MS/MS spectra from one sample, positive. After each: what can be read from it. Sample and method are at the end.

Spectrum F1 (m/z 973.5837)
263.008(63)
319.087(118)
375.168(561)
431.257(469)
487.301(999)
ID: Best ion formula, uncertain: C58H87O8P2+. This scan alone may not settle the call. Confidence 0.82. It comes off at 16.0 min.
Ranked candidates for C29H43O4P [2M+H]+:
- 0.30 CC(C)(C)c1cc2c(c(C(C)(C)C)c1)OP(=O)(O)Oc1c(cc(C(C)(C)C)cc1C(C)(C)C)C2
- 0.70 not listed
Assigned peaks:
- 263.008: C5H13O8P2+
- 375.168: C14H33O7P2+
- 487.301: C36H39O+

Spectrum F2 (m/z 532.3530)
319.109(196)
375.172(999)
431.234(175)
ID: Candidate ion formulas, none certain: C31H51NO4P+ (score 0.37, explains 100%). It comes off at 16.0 min.

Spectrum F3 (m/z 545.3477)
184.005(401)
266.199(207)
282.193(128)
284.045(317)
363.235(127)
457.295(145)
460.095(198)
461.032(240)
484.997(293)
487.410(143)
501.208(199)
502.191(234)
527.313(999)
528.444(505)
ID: Best ion formula, uncertain: C31H50N2O4P+. Another ion of the same compound would help confirm this. It comes off at 14.8 min.

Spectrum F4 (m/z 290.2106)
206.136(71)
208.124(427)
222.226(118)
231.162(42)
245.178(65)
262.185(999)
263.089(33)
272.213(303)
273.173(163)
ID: Best ion formula, uncertain: C18H28NO2+. Much of the strong signal is not assigned to this ion. It comes off at 15.5 min.

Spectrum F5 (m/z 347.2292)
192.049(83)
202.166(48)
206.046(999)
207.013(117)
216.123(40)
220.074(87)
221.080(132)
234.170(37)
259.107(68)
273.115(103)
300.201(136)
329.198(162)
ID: Best ion formula, uncertain: C18H32N2NaO3+. Another ion of the same compound would help confirm this. Much of the strong signal is not assigned to this ion. It comes off at 15.4 min.

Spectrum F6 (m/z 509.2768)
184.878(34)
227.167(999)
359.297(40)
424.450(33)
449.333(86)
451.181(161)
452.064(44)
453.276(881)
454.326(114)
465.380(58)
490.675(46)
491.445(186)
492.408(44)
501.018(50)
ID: The ion is C29H43NaO4P+. Another ion of the same compound would help confirm this. It comes off at 15.3 min.

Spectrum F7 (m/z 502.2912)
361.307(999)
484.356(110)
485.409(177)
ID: Best ion formula, uncertain: C25H45NO7P+. This scan alone may not settle the call. It comes off at 15.8 min.

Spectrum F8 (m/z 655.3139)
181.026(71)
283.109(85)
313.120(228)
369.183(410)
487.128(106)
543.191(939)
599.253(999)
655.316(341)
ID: Losses from the precursor: C4H8 to 599.253. Candidate ion formulas, none certain: C40H44N2NaO5+ (score 0.17, explains 100%). It comes off at 15.9 min.

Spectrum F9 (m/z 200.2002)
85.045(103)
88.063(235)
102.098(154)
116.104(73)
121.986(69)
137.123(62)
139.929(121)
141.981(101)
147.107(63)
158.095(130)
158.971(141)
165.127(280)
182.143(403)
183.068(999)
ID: Best ion formula, uncertain: C12H26NO+. Much of the strong signal is not assigned to this ion. It comes off at 14.8 min.

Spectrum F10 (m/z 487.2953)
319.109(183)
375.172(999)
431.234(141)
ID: Tentatively CC(C)(C)c1cc2c(c(C(C)(C)C)c1)OP(=O)(O)Oc1c(cc(C(C)(C)C)cc1C(C)(C)C)C2 (C29H43O4P, [M+H]+). Likely class: Organic phosphoric acids and derivatives. Confidence 0.53. It comes off at 15.1 min.
Ranked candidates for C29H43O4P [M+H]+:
- 0.53 CC(C)(C)c1cc2c(c(C(C)(C)C)c1)OP(=O)(O)Oc1c(cc(C(C)(C)C)cc1C(C)(C)C)C2
- 0.04 CC(C)(C)c1ccc2c(C(C)(C)C)c1Cc1c(C(C)(C)C)ccc(c1C(C)(C)C)OP(=O)(O)O2
- 0.04 COP1(=O)Oc2c(cc(C(C)(C)C)cc2C(C)(C)C)-c2cc(C(C)(C)C)cc(C(C)(C)C)c2O1
- 0.04 CC(C)(C)c1cc2c(c(C(C)(C)C)c1)Cc1c(cc(C(C)(C)C)cc1C(C)(C)C)OP(=O)(O)O2
- 0.35 not listed
Assigned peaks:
- 319.109: C17H20O4P+
- 375.172: C21H28O4P+
- 431.234: C25H36O4P+ (loss of C4H8)

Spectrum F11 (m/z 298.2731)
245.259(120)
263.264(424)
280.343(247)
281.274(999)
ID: The ion is C18H36NO2+. This scan alone may not settle the call. It comes off at 15.7 min.

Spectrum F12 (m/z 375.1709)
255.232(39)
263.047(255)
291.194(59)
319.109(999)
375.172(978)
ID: Losses from the precursor: C4H8 to 319.109. Candidate ion formulas, none certain: C21H28O4P+ (score 0.50, explains 85%). The first would be C21H27O4P as [M+H]+. Assuming C21H28O4P+: main product ions: 319.109 C17H20O4P+, 263.047 C13H12O4P+. It comes off at 15.5 min.

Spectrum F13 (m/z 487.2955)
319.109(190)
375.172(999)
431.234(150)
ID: Tentatively CC(C)(C)c1cc2c(c(C(C)(C)C)c1)OP(=O)(O)Oc1c(cc(C(C)(C)C)cc1C(C)(C)C)C2 (C29H43O4P, [M+H]+). Likely class: Organic phosphoric acids and derivatives. Confidence 0.54. It comes off at 16.0 min.
Ranked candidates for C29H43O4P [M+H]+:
- 0.54 CC(C)(C)c1cc2c(c(C(C)(C)C)c1)OP(=O)(O)Oc1c(cc(C(C)(C)C)cc1C(C)(C)C)C2
- 0.04 CC(C)(C)c1ccc2c(C(C)(C)C)c1Cc1c(C(C)(C)C)ccc(c1C(C)(C)C)OP(=O)(O)O2
- 0.04 COP1(=O)Oc2c(cc(C(C)(C)C)cc2C(C)(C)C)-c2cc(C(C)(C)C)cc(C(C)(C)C)c2O1
- 0.04 CC(C)(C)c1cc2c(c(C(C)(C)C)c1)Cc1c(cc(C(C)(C)C)cc1C(C)(C)C)OP(=O)(O)O2
- 0.34 not listed
Assigned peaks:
- 319.109: C17H20O4P+
- 375.172: C21H28O4P+
- 431.234: C25H36O4P+ (loss of C4H8)

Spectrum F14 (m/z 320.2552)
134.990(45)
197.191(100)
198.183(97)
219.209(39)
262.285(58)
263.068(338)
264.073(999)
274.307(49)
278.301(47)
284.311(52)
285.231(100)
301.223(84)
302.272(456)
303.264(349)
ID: Best ion formula, uncertain: C18H35NNaO2+. Another ion of the same compound would help confirm this. It comes off at 15.5 min.

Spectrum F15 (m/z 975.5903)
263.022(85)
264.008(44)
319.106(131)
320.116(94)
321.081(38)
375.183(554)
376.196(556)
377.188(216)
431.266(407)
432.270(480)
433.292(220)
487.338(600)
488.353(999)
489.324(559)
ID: Best ion formula, uncertain: C58H87O8P2+. The selected precursor is its M+2 isotope peak. Confidence 0.63. It comes off at 16.0 min.

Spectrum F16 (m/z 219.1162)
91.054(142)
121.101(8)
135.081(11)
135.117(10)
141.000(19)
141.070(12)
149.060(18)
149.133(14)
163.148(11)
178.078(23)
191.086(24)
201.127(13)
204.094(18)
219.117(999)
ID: Best ion formula, uncertain: C17H15+. Confidence 0.51. It comes off at 15.4 min.
Ranked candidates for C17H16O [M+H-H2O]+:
- 0.16 OCC12CCC(c3ccccc31)c1ccccc12
- 0.04 2-benzhydrylidenecyclobutan-1-ol, OC1CCC1=C(c1ccccc1)c1ccccc1
- 0.03 OCC1CC2c3ccccc3C1c1ccccc12
- 0.77 not listed
Assigned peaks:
- 91.054: C7H7+
- 141.070: C11H9+ (loss of C6H6)
- 178.078: C14H10+•
- 191.086: C15H11+ (loss of C2H4)
- 204.094: C16H12+•
- 219.117: C17H15+ (precursor)

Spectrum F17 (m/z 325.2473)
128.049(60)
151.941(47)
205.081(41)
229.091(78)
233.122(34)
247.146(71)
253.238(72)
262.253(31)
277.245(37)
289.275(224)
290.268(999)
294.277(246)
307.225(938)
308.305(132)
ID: Best ion formula, uncertain: C18H33N2O3+. This scan alone may not settle the call. Much of the strong signal is not assigned to this ion. It comes off at 15.2 min.

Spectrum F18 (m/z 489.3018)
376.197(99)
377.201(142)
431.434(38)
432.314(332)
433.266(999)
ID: Ion C29H44O4P+, likely [M+H]+ of C29H43O4P; structure open. The selected precursor is its M+2 isotope peak. Confidence 0.82. It comes off at 16.0 min.

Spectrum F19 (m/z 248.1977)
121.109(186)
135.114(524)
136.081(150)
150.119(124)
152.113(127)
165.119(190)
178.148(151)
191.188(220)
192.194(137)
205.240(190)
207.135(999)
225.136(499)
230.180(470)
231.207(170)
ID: The ion is C14H27NNaO+. Another ion of the same compound would help confirm this. Much of the strong signal is not assigned to this ion. It comes off at 15.3 min.

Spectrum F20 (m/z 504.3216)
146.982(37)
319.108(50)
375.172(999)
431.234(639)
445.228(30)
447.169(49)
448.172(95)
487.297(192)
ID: Best ion formula, uncertain: C29H47NO4P+. Confidence 0.59. It comes off at 15.1 min.
Ranked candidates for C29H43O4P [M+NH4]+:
- 0.47 CC(C)(C)c1cc2c(c(C(C)(C)C)c1)OP(=O)(O)Oc1c(cc(C(C)(C)C)cc1C(C)(C)C)C2
- 0.53 not listed
Assigned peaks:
- 319.108: C17H20O4P+
- 375.172: C21H28O4P+
- 431.234: C25H36O4P+ (loss of C4H11N)
- 487.297: C29H44O4P+ (loss of NH3)

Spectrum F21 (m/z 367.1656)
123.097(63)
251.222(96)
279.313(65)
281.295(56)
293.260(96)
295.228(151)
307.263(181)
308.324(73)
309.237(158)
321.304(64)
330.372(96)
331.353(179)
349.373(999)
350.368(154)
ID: Best ion formula, uncertain: C22H19N6+. This scan alone may not settle the call. Much of the strong signal is not assigned to this ion. It comes off at 15.0 min.

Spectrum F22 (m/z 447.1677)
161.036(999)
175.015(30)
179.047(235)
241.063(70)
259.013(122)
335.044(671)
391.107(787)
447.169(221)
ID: Losses from the precursor: C4H8 to 391.107. Candidate ion formulas, none certain: C20H33O7P2+ (score 0.43, explains 100%); C25H29NaO4P+ (score 0.10, explains 100%). It comes off at 15.0 min.

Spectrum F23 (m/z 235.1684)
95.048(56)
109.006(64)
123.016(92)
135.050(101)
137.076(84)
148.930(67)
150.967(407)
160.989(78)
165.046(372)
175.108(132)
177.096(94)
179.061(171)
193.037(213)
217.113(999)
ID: The ion is C15H23O2+. This scan alone may not settle the call. Much of the strong signal is not assigned to this ion. It comes off at 14.8 min.

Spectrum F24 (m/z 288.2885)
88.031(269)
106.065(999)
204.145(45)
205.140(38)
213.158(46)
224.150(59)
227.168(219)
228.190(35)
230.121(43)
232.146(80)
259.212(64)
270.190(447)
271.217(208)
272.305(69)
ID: Best ion formula, uncertain: C17H38NO2+. It comes off at 14.9 min.

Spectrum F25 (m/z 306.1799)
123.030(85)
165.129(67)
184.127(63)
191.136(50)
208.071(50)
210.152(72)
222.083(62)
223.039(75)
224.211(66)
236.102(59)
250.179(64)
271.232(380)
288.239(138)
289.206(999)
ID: Best ion formula, uncertain: C16H24N3O3+. This scan alone may not settle the call. Much of the strong signal is not assigned to this ion. It comes off at 14.8 min.

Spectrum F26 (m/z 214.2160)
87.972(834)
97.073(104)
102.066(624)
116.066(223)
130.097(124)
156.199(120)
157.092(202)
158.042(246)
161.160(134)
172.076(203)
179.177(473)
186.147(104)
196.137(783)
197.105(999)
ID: Not annotated. It comes off at 15.7 min.

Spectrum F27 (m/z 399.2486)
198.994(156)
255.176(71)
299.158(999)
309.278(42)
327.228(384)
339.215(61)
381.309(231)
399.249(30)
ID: Best ion formula, uncertain: C18H40O7P+. Much of the strong signal is not assigned to this ion. It comes off at 14.9 min.

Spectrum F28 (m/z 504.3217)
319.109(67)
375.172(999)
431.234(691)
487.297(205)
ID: Best ion formula, uncertain: C29H47NO4P+. Confidence 0.59. It comes off at 16.0 min.
Ranked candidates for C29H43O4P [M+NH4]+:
- 0.47 CC(C)(C)c1cc2c(c(C(C)(C)C)c1)OP(=O)(O)Oc1c(cc(C(C)(C)C)cc1C(C)(C)C)C2
- 0.53 not listed
Assigned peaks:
- 319.109: C17H20O4P+
- 375.172: C21H28O4P+
- 431.234: C25H36O4P+ (loss of C4H11N)
- 487.297: C29H44O4P+ (loss of NH3)

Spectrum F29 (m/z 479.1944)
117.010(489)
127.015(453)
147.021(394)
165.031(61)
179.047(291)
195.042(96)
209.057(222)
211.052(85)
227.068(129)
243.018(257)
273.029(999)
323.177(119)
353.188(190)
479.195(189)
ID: Ion C21H37O8P2+, likely [M+H]+ of C21H36O8P2; structure open. Confidence 0.81. It comes off at 15.8 min.
Ranked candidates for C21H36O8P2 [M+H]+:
- 0.13 COP(=O)(OC)OCC1(CO)COP(Oc2ccc(C(C)(C)C)cc2C(C)(C)C)OC1 (in silico)
- 0.87 not listed
Assigned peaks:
- 127.015: C2H8O4P+
- 147.021: C5H8O3P+
- 165.031: C5H10O4P+
- 179.047: C6H12O4P+
- 195.042: C6H12O5P+
- 209.057: C7H14O5P+
- 211.052: C10H12O3P+
- 243.018: C6H13O6P2+
- 273.029: C7H15O7P2+
- 323.177: C18H28O3P+
- 353.188: C19H30O4P+
- 479.195: C21H37O8P2+ (precursor)

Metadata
Organism: Homo sapiens
MS platform: LTQ Orbitrap Velos
Preparation in this study: MPLEx chloroform/methanol extraction; lipid (organic) phase dried and analysed by LC-MS/MS in positive mode on an LTQ Orbitrap Velos.
Run details: method: lipidomics, positive mode; material: Calu-3 2B4 cells; time: 3 hours; treatment: mock infection
Data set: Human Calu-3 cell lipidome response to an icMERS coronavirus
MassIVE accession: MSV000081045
